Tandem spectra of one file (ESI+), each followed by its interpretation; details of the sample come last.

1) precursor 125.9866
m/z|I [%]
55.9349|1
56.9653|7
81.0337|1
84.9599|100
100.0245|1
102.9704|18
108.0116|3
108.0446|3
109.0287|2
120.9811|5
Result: Likely calcium adduct ion: CaC3H4NO2+. (p = 0.65). Observed at 0.3 min.

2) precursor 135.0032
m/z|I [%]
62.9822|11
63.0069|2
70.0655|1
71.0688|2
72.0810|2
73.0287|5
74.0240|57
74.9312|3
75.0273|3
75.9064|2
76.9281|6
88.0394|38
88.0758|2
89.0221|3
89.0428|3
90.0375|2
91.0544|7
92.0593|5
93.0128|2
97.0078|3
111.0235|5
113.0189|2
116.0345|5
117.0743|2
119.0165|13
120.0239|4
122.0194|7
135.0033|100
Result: Formula: undetermined. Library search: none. Observed at 0.3 min.

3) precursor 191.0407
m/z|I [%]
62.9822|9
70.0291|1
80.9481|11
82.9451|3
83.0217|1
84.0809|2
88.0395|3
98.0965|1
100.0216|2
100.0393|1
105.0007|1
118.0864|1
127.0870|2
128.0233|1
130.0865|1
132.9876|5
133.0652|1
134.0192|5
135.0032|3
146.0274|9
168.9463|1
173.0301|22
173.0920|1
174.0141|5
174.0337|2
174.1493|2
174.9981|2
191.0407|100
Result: Losses from the precursor: NH3 to 174.0141, H2O to 173.0301. Formula: undetermined. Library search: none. Observed at 0.3 min.

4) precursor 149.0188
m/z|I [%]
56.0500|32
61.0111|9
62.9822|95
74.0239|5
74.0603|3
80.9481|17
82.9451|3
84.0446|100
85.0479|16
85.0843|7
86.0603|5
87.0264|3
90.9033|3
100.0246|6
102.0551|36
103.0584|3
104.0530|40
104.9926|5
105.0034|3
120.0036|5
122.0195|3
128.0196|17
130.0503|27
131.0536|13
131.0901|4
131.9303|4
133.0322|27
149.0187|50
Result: Formula: undetermined. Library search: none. Observed at 0.4 min.

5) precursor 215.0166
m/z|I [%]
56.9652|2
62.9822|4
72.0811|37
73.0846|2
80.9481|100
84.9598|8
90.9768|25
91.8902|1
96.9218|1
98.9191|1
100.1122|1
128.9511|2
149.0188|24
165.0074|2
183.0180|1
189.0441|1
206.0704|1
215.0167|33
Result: Likely inorganic or metal-containing ion. (p = 0.80). Observed at 0.3 min.

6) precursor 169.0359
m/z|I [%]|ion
70.0403|1|
83.0607|1|
84.9598|1|
96.0683|2|
98.0351|2|C3H4N3O+ (C2HNO2 lost)
99.0190|1|C3H3N2O2+ (C2H2N2O lost)
100.1122|1|
109.0651|1|
109.0763|4|
111.0443|1|
123.0556|1|
124.0873|16|
124.1124|1|
125.1078|1|
126.0302|11|C4H4N3O2+ (HNCO lost)
126.1030|1|
126.9558|1|
128.0195|1|
141.0412|23|C4H5N4O2+ (CO lost)
142.0445|1|
144.0407|1|
146.0300|1|
147.9453|1|
151.0481|10|
152.0094|7|
152.0321|5|
152.0515|1|
169.0359|100|precursor
Result: Likely Uric acid, O=c1[nH]c(=O)c2[nH]c(O)nc2[nH]1 (C5H4N4O3, [M+H]+). Class: Imidazopyrimidines. (p = 0.79). Observed at 0.3 min.
Possible structures for C5H4N4O3 [M+H]+ (probability): Uric acid, O=c1[nH]c(=O)c2[nH]c(O)nc2[nH]1, p=0.79; 2,4-dihydro-1H-pyrazolo[4,3-d]pyrimidine-3,5,7-trione, O=c1[nH]c(=O)c2[nH][nH]c(=O)c2[nH]1, p=0.05; other, p=0.16

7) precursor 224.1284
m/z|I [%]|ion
58.0656|13|C3H8N+
60.0812|9|C3H10N+
61.0401|3|
62.9822|3|
79.0545|11|C6H7+
85.1183|2|
86.8628|2|
90.9766|3|
91.0544|4|C7H7+
93.0700|33|C7H9+
98.9191|2|
104.9925|66|
113.9640|5|
116.9925|7|
119.0494|4|C8H7O+
121.0652|22|C8H9O+
135.0034|4|
137.9649|3|
144.0656|3|C6H10NO3+ (C6H8 lost)
155.9749|13|
156.9827|4|
164.9205|6|
164.9306|4|
165.0549|34|C9H9O3+ (C3H9N lost)
177.9570|7|
179.1266|3|
200.9729|10|
224.1283|100|precursor
Result: Best ion formula, uncertain: C12H18NO3+. (p = 0.57). Observed at 0.4 min.

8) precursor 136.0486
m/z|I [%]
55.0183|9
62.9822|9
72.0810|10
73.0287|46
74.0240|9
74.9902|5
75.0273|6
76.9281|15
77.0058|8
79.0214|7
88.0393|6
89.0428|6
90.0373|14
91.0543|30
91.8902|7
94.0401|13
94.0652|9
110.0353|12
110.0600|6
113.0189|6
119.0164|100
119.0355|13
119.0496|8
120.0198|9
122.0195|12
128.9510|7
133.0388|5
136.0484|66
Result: By mass alone: 94.0401 C4H4N3+, 88.0393 C3H6NO2+, 74.0240 C2H4NO2+, 73.0287 C3H5O2+, 55.0183 C3H3O+. Formula: undetermined. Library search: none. Observed at 0.3 min.

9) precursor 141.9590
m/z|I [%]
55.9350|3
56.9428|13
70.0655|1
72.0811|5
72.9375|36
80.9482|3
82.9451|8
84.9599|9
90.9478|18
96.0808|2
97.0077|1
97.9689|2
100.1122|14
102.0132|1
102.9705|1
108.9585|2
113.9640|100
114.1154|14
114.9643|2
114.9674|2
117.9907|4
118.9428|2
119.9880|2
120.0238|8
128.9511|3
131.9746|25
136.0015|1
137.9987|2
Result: Likely inorganic or metal-containing ion. (p = 0.80). Observed at 0.4 min.

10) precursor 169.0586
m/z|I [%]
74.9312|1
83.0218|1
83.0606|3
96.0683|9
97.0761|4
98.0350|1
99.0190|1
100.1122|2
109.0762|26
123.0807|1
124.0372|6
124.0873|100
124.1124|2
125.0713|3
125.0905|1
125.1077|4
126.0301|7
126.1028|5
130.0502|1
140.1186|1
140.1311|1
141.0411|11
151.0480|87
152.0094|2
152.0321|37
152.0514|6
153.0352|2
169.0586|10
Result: The ion is C5H10N2NaO3+. Observed at 0.3 min.

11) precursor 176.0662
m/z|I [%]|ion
60.0561|25|
70.0655|37|C4H8N+
71.0495|1|
71.0688|2|
72.0811|6|C4H10N+
88.0217|1|
88.0394|1|
106.9922|1|
112.0872|2|
113.0711|6|
114.0553|1|
115.0870|2|
116.0709|21|
117.0742|2|
118.0865|2|
125.0029|1|
128.9513|1|
129.1026|3|
130.0326|1|
130.0979|8|
130.1230|1|
157.1087|2|
158.0926|9|
159.0140|1|
159.0766|10|
159.9981|1|
160.0755|3|
176.0662|100|precursor
Result: Tentatively Guanidinosuccinate, N=C(N)NC(CC(=O)O)C(=O)O (C5H9N3O4, [M+H]+). This scan alone may not settle the call. (p = 0.53). Observed at 0.4 min.
Possible structures for C5H9N3O4 [M+H]+ (probability): Guanidinosuccinate, N=C(N)NC(CC(=O)O)C(=O)O, p=0.53; other, p=0.47

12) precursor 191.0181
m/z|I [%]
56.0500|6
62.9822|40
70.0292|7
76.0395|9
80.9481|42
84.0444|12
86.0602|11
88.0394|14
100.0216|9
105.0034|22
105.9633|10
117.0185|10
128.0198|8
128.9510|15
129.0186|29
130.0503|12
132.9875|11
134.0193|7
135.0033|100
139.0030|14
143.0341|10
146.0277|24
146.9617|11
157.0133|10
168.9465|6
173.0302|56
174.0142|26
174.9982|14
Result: The ion is C5H4N4NaO3+. Another ion of the same compound would help confirm this. Observed at 0.3 min.

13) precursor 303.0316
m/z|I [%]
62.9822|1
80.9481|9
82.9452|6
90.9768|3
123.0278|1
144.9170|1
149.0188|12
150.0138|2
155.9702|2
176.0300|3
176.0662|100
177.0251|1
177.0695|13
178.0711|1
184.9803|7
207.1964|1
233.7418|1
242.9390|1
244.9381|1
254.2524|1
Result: Best ion formula, uncertain: C10H12ClN4O3S+. Another ion of the same compound would help confirm this. Much of the strong signal is not assigned to this ion. Observed at 0.4 min.

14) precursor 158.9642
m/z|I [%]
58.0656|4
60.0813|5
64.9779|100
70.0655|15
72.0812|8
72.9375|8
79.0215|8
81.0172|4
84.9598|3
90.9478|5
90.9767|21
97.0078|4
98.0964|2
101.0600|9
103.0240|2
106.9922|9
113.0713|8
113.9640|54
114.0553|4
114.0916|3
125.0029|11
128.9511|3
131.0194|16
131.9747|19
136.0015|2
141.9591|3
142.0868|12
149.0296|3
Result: Likely inorganic or metal-containing ion. This scan alone may not settle the call. (p = 0.78). Observed at 0.3 min.

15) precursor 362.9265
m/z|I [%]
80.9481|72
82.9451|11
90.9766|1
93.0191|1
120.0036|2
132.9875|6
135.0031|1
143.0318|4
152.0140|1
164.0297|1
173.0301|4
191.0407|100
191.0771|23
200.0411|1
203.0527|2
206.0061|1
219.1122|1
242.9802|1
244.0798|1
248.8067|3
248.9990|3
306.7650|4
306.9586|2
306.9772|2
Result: Likely inorganic or metal-containing ion. This scan alone may not settle the call. (p = 0.78). Observed at 0.2 min.

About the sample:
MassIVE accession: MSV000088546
